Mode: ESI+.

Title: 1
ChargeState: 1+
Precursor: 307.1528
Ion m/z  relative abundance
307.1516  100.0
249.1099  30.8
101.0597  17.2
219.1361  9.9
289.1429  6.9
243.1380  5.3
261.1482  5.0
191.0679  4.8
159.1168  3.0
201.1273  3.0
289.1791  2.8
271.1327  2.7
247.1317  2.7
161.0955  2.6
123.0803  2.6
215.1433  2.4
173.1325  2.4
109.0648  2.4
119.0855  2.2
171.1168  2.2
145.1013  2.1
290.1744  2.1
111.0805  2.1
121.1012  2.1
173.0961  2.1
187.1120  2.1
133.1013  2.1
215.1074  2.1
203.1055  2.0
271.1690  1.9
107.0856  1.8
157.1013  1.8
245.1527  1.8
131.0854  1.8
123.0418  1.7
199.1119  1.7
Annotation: Precursor loses H2O to 289.1429, CH2O2 to 261.1482. Fragments with one fitting formula: 173.1325 C13H17+, 159.1168 C12H15+, 119.0855 C9H11+, 109.0648 C7H9O+, 101.0597 C5H9O2+. Candidate ion formulas, none certain: C15H24NaO5+ (score 0.12, explains 68%). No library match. Observed at 6.3 min.

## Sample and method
Source given for the study: environmental samples
Acquired on: Q Exactive
Preparation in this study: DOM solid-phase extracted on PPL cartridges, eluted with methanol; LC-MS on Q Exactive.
Setting: water depth 900 m
Extract: PPL solid-phase extraction, methanol
Material: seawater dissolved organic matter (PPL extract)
Dataset: DOM - Patagonia Fjord
